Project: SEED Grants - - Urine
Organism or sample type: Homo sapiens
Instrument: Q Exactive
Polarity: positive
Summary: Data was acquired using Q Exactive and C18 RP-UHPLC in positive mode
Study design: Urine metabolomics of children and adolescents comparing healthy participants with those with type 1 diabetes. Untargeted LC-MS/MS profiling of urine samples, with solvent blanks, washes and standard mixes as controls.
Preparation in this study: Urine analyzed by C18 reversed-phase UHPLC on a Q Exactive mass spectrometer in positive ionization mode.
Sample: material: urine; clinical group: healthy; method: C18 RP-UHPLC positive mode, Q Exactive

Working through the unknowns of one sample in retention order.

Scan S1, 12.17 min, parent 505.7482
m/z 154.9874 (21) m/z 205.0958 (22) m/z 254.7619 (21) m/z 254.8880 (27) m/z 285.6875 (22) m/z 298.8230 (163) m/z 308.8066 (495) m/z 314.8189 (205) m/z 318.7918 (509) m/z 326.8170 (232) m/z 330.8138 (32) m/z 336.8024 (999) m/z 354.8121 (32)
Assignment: Likely inorganic or metal-containing ion.

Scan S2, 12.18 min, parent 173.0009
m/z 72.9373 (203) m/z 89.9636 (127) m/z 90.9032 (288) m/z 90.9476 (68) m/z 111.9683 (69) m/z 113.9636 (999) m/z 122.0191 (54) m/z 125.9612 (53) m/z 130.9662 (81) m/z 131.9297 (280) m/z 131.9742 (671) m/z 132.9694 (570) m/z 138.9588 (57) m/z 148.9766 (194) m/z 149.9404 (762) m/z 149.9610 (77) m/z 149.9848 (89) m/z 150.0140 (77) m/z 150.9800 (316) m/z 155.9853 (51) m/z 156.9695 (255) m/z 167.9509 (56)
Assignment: Likely inorganic or metal-containing ion.

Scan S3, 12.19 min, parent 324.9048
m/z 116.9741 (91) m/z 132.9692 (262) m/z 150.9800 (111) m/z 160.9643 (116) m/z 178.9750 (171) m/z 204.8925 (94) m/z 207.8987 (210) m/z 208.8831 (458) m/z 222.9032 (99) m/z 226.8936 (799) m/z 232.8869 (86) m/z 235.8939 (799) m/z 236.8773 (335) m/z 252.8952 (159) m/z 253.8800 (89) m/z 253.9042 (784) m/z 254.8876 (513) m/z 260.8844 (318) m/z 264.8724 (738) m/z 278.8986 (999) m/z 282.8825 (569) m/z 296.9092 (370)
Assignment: Likely inorganic or metal-containing ion.

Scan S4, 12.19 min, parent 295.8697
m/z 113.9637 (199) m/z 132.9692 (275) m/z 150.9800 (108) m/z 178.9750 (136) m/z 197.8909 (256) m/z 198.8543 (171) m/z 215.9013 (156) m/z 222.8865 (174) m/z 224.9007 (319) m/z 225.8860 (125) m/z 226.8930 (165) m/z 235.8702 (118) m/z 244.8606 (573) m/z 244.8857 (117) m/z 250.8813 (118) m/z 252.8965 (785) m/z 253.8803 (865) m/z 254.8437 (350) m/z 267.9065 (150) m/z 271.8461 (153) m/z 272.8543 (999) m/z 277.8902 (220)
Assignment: Likely inorganic or metal-containing ion.

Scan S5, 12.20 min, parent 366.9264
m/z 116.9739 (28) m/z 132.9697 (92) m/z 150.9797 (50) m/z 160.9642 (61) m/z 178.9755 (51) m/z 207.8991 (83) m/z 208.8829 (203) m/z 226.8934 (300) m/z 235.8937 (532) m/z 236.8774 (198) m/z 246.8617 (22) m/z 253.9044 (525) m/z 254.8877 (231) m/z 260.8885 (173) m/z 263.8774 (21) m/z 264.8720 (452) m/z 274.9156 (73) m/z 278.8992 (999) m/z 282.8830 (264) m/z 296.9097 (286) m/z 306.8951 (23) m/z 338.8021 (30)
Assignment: Likely inorganic or metal-containing ion.

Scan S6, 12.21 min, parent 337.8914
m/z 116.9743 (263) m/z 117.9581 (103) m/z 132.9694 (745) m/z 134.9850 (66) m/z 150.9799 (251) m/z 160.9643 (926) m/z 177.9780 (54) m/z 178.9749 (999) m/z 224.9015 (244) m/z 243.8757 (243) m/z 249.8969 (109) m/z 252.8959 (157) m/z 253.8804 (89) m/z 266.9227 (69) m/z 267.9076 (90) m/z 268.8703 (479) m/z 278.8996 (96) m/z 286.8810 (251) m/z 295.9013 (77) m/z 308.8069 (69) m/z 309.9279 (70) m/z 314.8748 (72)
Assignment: Likely inorganic or metal-containing ion.

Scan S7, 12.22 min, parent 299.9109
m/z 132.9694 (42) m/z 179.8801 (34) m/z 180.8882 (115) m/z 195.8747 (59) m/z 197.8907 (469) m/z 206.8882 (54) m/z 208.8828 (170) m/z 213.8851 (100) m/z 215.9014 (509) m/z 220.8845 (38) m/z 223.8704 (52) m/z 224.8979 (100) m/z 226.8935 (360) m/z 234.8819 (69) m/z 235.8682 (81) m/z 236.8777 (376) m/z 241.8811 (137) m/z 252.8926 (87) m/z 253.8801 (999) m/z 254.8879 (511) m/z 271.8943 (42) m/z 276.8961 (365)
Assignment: Likely inorganic or metal-containing ion.

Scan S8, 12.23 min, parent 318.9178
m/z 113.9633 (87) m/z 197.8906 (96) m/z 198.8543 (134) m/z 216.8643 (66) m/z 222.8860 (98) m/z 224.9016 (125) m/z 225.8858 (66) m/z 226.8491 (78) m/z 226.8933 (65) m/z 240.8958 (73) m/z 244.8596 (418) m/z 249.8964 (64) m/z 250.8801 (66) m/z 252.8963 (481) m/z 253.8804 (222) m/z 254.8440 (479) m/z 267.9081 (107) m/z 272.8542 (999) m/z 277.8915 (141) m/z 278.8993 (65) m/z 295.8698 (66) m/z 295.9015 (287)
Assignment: Likely inorganic or metal-containing ion.

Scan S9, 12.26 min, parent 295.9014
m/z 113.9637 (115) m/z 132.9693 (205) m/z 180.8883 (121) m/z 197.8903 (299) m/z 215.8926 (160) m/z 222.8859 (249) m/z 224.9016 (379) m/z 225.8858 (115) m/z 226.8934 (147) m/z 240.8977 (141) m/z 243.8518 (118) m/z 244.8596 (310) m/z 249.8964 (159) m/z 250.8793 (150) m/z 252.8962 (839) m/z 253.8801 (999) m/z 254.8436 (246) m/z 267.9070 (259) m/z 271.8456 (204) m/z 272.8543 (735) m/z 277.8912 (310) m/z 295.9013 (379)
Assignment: Likely inorganic or metal-containing ion.

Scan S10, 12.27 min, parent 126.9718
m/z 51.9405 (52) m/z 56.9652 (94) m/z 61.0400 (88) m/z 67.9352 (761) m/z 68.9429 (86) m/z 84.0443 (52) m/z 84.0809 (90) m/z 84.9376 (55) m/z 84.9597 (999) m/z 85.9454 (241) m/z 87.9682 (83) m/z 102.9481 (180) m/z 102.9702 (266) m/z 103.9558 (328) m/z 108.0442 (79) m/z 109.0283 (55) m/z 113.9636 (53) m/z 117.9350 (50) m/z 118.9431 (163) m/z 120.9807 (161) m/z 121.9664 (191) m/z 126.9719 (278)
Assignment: Likely inorganic or metal-containing ion.

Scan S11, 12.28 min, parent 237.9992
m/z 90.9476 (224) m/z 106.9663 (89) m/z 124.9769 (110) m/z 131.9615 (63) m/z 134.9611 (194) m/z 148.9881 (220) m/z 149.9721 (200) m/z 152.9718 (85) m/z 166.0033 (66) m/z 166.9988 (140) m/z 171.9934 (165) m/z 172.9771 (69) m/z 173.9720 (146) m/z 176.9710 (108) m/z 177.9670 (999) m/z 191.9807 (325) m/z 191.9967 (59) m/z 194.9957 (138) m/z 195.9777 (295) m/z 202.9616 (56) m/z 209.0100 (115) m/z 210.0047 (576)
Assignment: Likely inorganic or metal-containing ion.

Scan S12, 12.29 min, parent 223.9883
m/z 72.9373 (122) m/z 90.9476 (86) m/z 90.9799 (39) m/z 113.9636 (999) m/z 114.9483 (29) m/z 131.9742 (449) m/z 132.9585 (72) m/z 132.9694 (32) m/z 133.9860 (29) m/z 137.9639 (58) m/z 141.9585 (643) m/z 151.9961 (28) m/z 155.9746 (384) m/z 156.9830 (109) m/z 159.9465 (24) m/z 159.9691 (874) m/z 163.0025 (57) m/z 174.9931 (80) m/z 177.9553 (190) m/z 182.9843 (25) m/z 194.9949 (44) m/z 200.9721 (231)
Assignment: Likely inorganic or metal-containing ion.

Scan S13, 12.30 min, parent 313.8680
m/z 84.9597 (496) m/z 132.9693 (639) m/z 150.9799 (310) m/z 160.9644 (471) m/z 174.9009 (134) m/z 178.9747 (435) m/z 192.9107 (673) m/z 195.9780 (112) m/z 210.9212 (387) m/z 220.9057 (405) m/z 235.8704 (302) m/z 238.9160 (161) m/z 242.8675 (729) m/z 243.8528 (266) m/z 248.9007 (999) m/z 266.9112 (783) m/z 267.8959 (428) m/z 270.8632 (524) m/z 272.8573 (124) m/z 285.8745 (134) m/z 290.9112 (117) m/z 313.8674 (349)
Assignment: Likely inorganic or metal-containing ion.

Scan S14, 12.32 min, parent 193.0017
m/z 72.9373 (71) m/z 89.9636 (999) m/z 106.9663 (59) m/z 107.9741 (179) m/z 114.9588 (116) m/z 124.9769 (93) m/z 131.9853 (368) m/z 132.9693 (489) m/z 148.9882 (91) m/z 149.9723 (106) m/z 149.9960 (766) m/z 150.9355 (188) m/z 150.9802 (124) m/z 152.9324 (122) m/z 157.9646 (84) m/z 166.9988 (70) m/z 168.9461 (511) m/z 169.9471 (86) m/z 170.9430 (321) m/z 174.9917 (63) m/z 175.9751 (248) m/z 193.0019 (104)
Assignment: Likely inorganic or metal-containing ion.

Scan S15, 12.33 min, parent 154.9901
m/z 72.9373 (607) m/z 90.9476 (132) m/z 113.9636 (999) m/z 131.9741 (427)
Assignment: Likely inorganic or metal-containing ion.

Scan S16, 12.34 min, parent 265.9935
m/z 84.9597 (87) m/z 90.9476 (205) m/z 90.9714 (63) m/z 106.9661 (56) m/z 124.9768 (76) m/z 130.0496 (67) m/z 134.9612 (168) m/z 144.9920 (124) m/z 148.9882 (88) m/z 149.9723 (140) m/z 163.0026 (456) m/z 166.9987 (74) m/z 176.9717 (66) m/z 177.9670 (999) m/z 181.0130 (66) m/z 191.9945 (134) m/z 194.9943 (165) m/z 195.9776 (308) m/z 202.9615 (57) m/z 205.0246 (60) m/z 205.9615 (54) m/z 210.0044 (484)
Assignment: Neutral losses: C2H2O3 to 191.9945.

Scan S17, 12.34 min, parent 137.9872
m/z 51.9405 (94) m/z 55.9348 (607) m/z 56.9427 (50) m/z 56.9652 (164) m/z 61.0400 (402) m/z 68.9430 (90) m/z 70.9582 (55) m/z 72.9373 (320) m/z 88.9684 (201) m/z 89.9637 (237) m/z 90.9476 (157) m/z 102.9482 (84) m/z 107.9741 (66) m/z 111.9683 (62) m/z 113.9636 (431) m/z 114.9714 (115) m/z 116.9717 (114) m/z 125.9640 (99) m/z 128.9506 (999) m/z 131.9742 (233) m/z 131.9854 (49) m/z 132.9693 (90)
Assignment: Likely inorganic or metal-containing ion.

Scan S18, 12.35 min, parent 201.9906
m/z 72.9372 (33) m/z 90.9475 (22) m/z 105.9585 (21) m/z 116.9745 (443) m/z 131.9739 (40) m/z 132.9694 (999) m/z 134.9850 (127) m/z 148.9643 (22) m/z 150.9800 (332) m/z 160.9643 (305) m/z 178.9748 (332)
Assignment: Likely inorganic or metal-containing ion.

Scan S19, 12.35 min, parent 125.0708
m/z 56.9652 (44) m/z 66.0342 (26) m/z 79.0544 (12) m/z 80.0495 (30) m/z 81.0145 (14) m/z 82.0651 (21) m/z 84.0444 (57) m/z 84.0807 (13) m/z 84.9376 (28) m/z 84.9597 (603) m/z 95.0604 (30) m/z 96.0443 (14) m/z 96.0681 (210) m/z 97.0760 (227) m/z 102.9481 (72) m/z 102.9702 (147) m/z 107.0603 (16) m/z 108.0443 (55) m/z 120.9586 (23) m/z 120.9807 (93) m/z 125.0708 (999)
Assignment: Ion C6H9N2O+, likely [M+H]+ of C6H8N2O; structure open.

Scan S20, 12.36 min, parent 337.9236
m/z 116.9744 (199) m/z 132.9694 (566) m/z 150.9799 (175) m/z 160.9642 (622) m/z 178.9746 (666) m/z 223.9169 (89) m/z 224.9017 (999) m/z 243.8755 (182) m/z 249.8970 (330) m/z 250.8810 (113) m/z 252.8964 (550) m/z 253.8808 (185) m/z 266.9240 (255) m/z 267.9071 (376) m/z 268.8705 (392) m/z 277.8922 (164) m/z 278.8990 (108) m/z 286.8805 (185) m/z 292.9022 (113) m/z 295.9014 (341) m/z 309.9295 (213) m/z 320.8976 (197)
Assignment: Likely inorganic or metal-containing ion.

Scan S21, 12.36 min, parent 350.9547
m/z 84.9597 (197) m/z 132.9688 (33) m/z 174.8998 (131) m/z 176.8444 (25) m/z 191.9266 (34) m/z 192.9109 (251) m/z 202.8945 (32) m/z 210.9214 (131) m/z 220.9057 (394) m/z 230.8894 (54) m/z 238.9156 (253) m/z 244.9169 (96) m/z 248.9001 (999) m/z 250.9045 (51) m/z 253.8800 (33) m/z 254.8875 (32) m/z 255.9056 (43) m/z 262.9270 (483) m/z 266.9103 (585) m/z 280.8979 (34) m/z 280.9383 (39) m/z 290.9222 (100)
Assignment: Likely inorganic or metal-containing ion.

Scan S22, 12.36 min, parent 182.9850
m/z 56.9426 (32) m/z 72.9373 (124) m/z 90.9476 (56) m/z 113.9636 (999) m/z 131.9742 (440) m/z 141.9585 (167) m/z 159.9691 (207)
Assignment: Likely inorganic or metal-containing ion.
